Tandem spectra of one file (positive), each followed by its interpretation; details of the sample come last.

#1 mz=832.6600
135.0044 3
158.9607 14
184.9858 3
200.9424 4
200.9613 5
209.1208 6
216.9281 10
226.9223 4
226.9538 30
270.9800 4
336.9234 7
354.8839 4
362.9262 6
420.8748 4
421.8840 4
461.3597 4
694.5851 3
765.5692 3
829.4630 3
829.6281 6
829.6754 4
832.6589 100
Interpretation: Ion formula probably C48H91NNaO8+. This ion alone may not settle the call. tR 10.2 min.

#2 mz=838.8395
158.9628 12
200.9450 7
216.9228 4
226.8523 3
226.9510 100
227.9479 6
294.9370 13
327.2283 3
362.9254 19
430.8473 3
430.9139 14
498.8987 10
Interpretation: Reads as salt cluster ion (C12H8O20F6Na11+). tR 10.3 min.

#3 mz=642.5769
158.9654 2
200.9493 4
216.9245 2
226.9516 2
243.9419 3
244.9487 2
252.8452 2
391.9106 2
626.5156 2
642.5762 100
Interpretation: Ion formula probably C42H76NO3+. A better scan would help confirm this. tR 10.6 min.

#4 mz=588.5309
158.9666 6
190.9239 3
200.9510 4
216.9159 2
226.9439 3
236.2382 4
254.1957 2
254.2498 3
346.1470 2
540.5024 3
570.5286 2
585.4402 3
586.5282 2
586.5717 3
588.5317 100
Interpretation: Ion formula probably C38H70NO3+. A better scan would help confirm this. tR 9.9 min.

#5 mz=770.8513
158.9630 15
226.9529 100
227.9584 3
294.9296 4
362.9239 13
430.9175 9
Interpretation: Reads as salt cluster ion (C11H7O18F6Na10+). tR 10.3 min.

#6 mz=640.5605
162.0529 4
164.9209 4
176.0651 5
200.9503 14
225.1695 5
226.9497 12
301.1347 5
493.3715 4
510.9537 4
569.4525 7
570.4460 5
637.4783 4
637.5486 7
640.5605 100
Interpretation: Ion formula probably C40H75NNaO3+. This ion alone may not settle the call. tR 10.0 min.

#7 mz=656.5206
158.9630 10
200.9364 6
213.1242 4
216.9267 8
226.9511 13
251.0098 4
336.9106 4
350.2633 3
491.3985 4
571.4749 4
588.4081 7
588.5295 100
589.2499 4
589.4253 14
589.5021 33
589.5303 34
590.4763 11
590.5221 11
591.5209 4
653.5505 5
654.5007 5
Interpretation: Reads as inorganic or metal-containing ion. A better scan would help confirm this. tR 9.9 min.

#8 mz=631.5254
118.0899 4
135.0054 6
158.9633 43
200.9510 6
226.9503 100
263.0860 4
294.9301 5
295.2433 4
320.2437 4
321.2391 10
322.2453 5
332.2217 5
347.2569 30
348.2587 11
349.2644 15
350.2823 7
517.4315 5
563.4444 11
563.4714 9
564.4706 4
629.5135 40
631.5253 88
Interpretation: Reads as inorganic or metal-containing ion. A better scan would help confirm this. tR 9.9 min.

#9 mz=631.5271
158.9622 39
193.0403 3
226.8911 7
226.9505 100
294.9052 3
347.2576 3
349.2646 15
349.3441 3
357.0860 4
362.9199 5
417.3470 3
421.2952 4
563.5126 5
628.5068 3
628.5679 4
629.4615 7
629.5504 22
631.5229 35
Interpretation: Reads as inorganic or metal-containing ion. tR 10.4 min.

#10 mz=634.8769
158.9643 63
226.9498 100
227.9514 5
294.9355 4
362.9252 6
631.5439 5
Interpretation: Reads as inorganic or metal-containing ion. tR 10.5 min.

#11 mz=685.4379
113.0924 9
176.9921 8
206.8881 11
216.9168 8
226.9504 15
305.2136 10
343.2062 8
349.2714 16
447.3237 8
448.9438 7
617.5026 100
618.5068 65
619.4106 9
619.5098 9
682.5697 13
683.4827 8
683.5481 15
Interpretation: Reads as siloxane background ion. A better scan would help confirm this. tR 10.4 min.

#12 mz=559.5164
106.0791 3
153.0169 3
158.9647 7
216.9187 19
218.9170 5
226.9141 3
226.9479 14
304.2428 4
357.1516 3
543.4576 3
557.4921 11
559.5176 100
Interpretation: Reads as inorganic or metal-containing ion. A better scan would help confirm this. tR 9.9 min.

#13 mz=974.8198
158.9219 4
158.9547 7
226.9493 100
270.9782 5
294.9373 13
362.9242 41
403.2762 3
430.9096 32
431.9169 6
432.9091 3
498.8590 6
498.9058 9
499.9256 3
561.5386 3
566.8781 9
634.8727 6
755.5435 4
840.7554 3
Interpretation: Reads as salt cluster ion (C14H14O28Na15+). tR 10.2 min.

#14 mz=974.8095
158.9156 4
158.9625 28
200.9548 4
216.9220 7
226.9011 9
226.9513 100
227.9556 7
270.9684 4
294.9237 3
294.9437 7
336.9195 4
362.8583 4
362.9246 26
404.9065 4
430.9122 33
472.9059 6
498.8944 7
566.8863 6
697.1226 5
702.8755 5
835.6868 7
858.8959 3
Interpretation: Reads as salt cluster ion (C14H10O24F6Na13+). tR 10.5 min.

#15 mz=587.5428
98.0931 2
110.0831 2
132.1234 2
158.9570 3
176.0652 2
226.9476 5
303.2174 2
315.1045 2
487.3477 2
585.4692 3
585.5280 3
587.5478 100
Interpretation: Reads as inorganic or metal-containing ion. A better scan would help confirm this. tR 10.6 min.

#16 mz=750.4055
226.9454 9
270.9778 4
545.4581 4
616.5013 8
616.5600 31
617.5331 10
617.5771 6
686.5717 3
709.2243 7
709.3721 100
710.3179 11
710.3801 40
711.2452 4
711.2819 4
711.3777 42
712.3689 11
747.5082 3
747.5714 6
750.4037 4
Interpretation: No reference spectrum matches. Formula candidates: C39H60NO13+ (45% of fragment height). tR 10.6 min.

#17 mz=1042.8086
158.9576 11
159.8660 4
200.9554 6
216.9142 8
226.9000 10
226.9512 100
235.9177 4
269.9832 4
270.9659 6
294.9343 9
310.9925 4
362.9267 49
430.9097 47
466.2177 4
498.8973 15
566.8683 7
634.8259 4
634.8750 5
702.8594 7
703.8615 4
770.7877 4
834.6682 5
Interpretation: Ion formula probably C64H109NNaO8+. This ion alone may not settle the call. Much of the strong signal is not assigned to this ion. tR 10.5 min.

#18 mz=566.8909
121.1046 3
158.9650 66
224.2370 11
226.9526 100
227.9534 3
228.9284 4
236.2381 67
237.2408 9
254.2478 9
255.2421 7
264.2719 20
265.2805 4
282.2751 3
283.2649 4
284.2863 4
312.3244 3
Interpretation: Reads as inorganic or metal-containing ion. A better scan would help confirm this. tR 10.0 min.

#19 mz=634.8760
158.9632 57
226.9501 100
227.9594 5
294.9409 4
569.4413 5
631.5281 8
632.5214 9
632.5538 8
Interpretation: Reads as inorganic or metal-containing ion. A better scan would help confirm this. tR 10.0 min.

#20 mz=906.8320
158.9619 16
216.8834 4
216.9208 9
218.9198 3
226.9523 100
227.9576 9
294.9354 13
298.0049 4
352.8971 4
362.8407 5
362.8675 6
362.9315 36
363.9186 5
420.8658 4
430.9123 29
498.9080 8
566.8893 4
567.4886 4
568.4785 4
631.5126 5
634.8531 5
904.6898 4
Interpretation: Reads as salt cluster ion (C13H9O22F6Na12+). A better scan would help confirm this. tR 10.1 min.

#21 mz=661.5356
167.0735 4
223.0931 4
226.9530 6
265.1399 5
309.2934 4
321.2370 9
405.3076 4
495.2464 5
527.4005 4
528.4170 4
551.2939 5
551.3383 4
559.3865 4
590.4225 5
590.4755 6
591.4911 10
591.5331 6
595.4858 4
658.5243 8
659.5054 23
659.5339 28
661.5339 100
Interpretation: Ion formula probably C41H73O6+. A better scan would help confirm this. tR 9.8 min.

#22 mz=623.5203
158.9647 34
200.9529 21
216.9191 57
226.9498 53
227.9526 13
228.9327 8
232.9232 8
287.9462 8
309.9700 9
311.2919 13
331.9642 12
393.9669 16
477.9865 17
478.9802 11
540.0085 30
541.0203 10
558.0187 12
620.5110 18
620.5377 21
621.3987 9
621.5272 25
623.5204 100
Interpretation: Reads as inorganic or metal-containing ion. A better scan would help confirm this. tR 10.1 min.

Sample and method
Source given for the study: animalia
MS platform: maXis
Preparation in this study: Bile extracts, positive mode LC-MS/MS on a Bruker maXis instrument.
Method: positive mode LC-MS/MS, maXis
Material: bile
Project: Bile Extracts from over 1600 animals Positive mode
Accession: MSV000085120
